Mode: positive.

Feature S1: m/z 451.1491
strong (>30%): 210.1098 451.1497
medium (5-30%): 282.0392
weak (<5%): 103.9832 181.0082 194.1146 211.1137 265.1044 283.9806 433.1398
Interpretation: Neutral losses: H2O to 433.1398. Formula candidates: C16H27N4O9S+, score 0.22. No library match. Retention time: 145 s.

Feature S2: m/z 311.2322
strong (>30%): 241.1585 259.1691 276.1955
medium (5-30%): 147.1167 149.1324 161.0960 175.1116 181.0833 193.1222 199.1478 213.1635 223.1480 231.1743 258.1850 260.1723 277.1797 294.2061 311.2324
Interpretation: Neutral losses: H2O + NH3 to 276.1955. By mass alone: 149.1324 C11H17+, 147.1167 C11H15+. Formula candidates: C17H31N2O3+, score 0.22. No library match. Retention time: 246 s.

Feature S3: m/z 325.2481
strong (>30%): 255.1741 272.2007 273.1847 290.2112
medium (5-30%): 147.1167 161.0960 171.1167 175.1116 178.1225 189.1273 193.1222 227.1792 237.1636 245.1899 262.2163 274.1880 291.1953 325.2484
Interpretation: Ion formula probably C18H33N2O3+. This ion alone may not settle the call. Retention time: 271 s.

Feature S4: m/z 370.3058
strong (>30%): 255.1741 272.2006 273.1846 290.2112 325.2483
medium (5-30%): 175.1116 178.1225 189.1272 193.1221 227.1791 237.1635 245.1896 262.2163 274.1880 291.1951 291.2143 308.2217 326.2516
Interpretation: Neutral losses: C2H7N to 325.2483. Formula: undetermined. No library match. Retention time: 272 s.

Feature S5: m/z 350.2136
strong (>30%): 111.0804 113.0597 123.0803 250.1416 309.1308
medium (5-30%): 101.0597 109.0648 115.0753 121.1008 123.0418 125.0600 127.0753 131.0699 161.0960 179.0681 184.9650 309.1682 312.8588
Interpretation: By mass alone: 125.0600 C7H9O2+, 101.0597 C5H9O2+. Formula: undetermined. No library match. Retention time: 278 s.

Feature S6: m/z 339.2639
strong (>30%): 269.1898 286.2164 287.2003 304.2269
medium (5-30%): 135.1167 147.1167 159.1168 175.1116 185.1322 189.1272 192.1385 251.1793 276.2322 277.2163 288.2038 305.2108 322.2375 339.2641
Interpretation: Ion formula probably C19H35N2O3+. This ion alone may not settle the call. Much of the strong signal is not assigned to this ion. Retention time: 297 s.

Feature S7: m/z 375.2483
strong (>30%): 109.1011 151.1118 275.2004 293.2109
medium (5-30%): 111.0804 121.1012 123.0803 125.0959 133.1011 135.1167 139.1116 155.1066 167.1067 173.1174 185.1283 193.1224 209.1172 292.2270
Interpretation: Formula candidates: C18H35N2O6+, score 0.82. If right, neutral C18H34N2O6, [M+H]+. Assuming C18H35N2O6+: assigned ions: 193.1224 C12H17O2+, 185.1283 C9H17N2O2+, 173.1174 C9H17O3+, 167.1067 C10H15O2+, 155.1066 C9H15O2+, 151.1118 C10H15O+, 139.1116 C9H15O+, 125.0959 C8H13O+, 111.0804 C7H11O+, 109.1011 C8H13+. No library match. Retention time: 329 s.

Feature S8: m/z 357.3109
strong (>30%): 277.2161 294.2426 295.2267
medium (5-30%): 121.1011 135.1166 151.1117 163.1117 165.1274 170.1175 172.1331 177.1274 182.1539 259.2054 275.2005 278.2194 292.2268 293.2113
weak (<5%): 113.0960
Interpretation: Formula: undetermined. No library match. Retention time: 349 s.

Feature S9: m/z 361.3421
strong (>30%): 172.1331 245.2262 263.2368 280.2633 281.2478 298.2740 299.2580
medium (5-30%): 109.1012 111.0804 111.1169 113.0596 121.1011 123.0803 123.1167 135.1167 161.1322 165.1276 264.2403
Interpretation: By mass alone: 161.1322 C12H17+, 111.1169 C8H15+, 109.1012 C8H13+. Formula: undetermined. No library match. Retention time: 381 s.

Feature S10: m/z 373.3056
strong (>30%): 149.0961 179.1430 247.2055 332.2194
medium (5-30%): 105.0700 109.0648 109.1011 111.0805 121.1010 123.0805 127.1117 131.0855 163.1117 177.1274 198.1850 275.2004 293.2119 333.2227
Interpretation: Likely formula C20H40N2O4 ([M+H]+, ion C20H41N2O4+). This scan alone may not settle the call. Estimated probability 0.79. Retention time: 382 s.
Peaks:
- m/z 105.0700 C8H9+
- m/z 109.0648 C7H9O+
- m/z 109.1011 C8H13+
- m/z 111.0805 C7H11O+
- m/z 127.1117 C8H15O+
- m/z 131.0855 C10H11+
- m/z 149.0961 C10H13O+
- m/z 163.1117 C11H15O+
- m/z 177.1274 C12H17O+
- m/z 179.1430 C12H19O+
- m/z 198.1850 C12H24NO+
- m/z 247.2055 C17H27O+

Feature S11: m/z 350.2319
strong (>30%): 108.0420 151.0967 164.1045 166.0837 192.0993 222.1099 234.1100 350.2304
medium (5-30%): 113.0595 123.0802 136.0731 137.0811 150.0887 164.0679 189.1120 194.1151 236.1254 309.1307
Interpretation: Formula: undetermined. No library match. Retention time: 383 s.

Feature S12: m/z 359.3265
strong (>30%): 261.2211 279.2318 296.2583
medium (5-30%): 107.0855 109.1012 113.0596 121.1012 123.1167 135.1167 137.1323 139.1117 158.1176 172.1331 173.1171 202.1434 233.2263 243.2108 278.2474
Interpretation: By mass alone: 158.1176 C8H16NO2+, 137.1323 C10H17+, 109.1012 C8H13+, 107.0855 C8H11+. Formula candidates: C20H43N2O3+, score 0.15. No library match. Retention time: 390 s.

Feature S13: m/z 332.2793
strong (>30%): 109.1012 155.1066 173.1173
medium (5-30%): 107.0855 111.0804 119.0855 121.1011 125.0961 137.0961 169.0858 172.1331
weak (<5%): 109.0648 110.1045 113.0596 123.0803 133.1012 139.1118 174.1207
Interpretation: A weak lead: FA 18:1;O2, C18H34O4, [M+NH4]+. Estimated probability 0.54. Retention time: 393 s.
Peaks:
- m/z 107.0855 C8H11+
- m/z 109.1012 C8H13+
- m/z 111.0804 C7H11O+
- m/z 119.0855 C9H11+
- m/z 125.0961 C8H13O+
- m/z 155.1066 C9H15O2+
- m/z 169.0858 C9H13O3+
- m/z 172.1331 C9H18NO2+
- m/z 173.1173 C9H17O3+

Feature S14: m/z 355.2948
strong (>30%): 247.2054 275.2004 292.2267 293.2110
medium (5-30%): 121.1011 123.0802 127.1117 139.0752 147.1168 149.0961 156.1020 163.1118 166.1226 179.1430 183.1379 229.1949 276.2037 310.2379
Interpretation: Composition C20H39N2O3+; not identified further. This ion alone may not settle the call. Estimated probability 0.92. Retention time: 407 s.
Peaks:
- m/z 127.1117 C8H15O+
- m/z 139.0752 C8H11O2+
- m/z 147.1168 C11H15+
- m/z 149.0961 C10H13O+
- m/z 156.1020 C8H14NO2+
- m/z 163.1118 C11H15O+
- m/z 166.1226 C10H16NO+
- m/z 179.1430 C12H19O+
- m/z 183.1379 C11H19O2+
- m/z 229.1949 C17H25+
- m/z 247.2054 C17H27O+
- m/z 292.2267 C18H30NO2+
- m/z 310.2379 C18H32NO3+

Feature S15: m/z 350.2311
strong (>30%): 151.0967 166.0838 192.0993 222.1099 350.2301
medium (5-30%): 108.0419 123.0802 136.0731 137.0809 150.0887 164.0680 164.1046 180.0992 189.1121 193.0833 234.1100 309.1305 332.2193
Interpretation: Neutral losses: H2O to 332.2193. Formula: undetermined. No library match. Retention time: 408 s.

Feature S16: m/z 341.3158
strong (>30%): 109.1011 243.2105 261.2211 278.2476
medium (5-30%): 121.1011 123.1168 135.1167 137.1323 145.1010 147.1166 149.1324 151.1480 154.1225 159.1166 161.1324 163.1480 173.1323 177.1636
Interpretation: By mass alone: 163.1480 C12H19+, 151.1480 C11H19+, 137.1323 C10H17+, 109.1011 C8H13+. Formula candidates: C20H41N2O2+, score 0.31. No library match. Retention time: 408 s.

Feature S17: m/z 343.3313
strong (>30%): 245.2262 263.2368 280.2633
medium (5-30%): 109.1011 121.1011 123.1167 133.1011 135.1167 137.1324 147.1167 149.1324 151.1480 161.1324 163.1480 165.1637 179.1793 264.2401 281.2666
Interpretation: By mass alone: 137.1324 C10H17+, 109.1011 C8H13+. Formula candidates: C20H43N2O2+, score 0.15. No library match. Retention time: 417 s.

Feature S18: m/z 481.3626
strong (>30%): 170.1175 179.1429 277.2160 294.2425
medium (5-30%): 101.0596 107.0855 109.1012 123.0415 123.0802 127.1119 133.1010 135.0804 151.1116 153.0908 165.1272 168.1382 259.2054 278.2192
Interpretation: Formula candidates: C27H49N2O5+, score 0.63. Assuming C27H49N2O5+: fragment formulas: 294.2425 C18H32NO2+, 277.2160 C18H29O2+, 259.2054 C18H27O+, 179.1429 C12H19O+, 170.1175 C9H16NO2+, 168.1382 C10H18NO+, 165.1272 C11H17O+, 153.0908 C9H13O2+, 151.1116 C10H15O+, 135.0804 C9H11O+, 127.1119 C8H15O+, 109.1012 C8H13+, 107.0855 C8H11+, 101.0596 C5H9O2+. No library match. Retention time: 418 s.

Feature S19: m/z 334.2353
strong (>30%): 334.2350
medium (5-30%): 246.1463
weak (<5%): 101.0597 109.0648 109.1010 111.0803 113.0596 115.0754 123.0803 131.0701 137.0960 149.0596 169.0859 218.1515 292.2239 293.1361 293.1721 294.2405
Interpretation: Ion formula probably C18H33NNaO3+. Estimated probability 0.87. Retention time: 419 s.
Peaks:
- m/z 101.0597 C5H9O2+
- m/z 109.0648 C7H9O+
- m/z 109.1010 C8H13+
- m/z 111.0803 C7H11O+
- m/z 113.0596 C6H9O2+
- m/z 115.0754 C6H11O2+
- m/z 131.0701 C6H11O3+
- m/z 149.0596 C9H9O2+
- m/z 169.0859 C9H13O3+
- m/z 218.1515 C12H21NNaO+
- m/z 246.1463 C13H21NNaO2+
- m/z 292.2239 C16H31NNaO2+
- m/z 334.2350 C18H33NNaO3+ (precursor)

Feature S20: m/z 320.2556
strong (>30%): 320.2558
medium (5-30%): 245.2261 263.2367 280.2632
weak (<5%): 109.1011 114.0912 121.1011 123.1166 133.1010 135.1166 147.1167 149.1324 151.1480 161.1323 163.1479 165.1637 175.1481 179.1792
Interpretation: By mass alone: 165.1637 C12H21+, 151.1480 C11H19+, 109.1011 C8H13+. Formula: undetermined. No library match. Retention time: 423 s.

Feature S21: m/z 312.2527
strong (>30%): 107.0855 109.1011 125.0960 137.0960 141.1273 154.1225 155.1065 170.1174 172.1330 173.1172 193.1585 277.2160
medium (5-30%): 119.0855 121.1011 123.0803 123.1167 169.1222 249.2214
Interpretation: Composition C18H34NO3+; not identified further. This scan alone may not settle the call. Estimated probability 0.93. Retention time: 426 s.
Peaks:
- m/z 107.0855 C8H11+
- m/z 109.1011 C8H13+
- m/z 119.0855 C9H11+
- m/z 125.0960 C8H13O+
- m/z 141.1273 C9H17O+
- m/z 154.1225 C9H16NO+
- m/z 155.1065 C9H15O2+
- m/z 169.1222 C10H17O2+
- m/z 170.1174 C9H16NO2+
- m/z 172.1330 C9H18NO2+
- m/z 173.1172 C9H17O3+
- m/z 193.1585 C13H21O+
- m/z 249.2214 C17H29O+
- m/z 277.2160 C18H29O2+

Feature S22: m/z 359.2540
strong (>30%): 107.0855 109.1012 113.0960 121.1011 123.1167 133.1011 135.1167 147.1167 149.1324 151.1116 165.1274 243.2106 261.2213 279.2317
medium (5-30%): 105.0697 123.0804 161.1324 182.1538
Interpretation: By mass alone: 161.1324 C12H17+, 149.1324 C11H17+, 147.1167 C11H15+, 109.1012 C8H13+, 107.0855 C8H11+, 105.0697 C8H9+. Formula candidates: C18H35N2O5+, score 0.35. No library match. Retention time: 427 s.

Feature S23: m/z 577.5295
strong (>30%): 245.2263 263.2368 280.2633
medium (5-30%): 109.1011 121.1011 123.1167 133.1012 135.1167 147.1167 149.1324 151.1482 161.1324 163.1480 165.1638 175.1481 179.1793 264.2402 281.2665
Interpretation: Ion formula probably C36H69N2O3+. Estimated probability 0.54. Retention time: 428 s.
Peaks:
- m/z 109.1011 C8H13+
- m/z 147.1167 C11H15+
- m/z 149.1324 C11H17+
- m/z 151.1482 C11H19+
- m/z 161.1324 C12H17+
- m/z 163.1480 C12H19+
- m/z 165.1638 C12H21+
- m/z 175.1481 C13H19+
- m/z 179.1793 C13H23+
- m/z 245.2263 C18H29+
- m/z 263.2368 C18H31O+
- m/z 280.2633 C18H34NO+

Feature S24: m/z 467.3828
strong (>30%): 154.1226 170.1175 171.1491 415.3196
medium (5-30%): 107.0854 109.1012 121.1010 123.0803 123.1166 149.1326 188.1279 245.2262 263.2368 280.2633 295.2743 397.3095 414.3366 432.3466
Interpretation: Ion formula probably C27H51N2O4+. This ion alone may not settle the call. Estimated probability 0.58. Retention time: 429 s.
Peaks:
- m/z 107.0854 C8H11+
- m/z 109.1012 C8H13+
- m/z 149.1326 C11H17+
- m/z 154.1226 C9H16NO+
- m/z 170.1175 C9H16NO2+
- m/z 171.1491 C9H19N2O+
- m/z 188.1279 C9H18NO3+
- m/z 245.2262 C18H29+
- m/z 263.2368 C18H31O+
- m/z 280.2633 C18H34NO+
- m/z 295.2743 C18H35N2O+
- m/z 414.3366 C27H44NO2+
- m/z 432.3466 C27H46NO3+

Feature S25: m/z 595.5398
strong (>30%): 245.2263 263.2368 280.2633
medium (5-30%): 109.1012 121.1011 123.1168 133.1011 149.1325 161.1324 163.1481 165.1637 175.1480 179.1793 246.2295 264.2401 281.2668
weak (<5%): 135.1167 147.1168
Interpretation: Ion formula probably C36H71N2O4+. Estimated probability 0.65. Retention time: 430 s.
Peaks:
- m/z 109.1012 C8H13+
- m/z 147.1168 C11H15+
- m/z 149.1325 C11H17+
- m/z 161.1324 C12H17+
- m/z 163.1481 C12H19+
- m/z 165.1637 C12H21+
- m/z 175.1480 C13H19+
- m/z 179.1793 C13H23+
- m/z 245.2263 C18H29+
- m/z 263.2368 C18H31O+
- m/z 280.2633 C18H34NO+

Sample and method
Sample origin: Streptomyces sp.
Instrument: Q Exactive
Time: 14 days
Medium: ISP-2 agar
Material: culture extract
Extract: methanol
Method: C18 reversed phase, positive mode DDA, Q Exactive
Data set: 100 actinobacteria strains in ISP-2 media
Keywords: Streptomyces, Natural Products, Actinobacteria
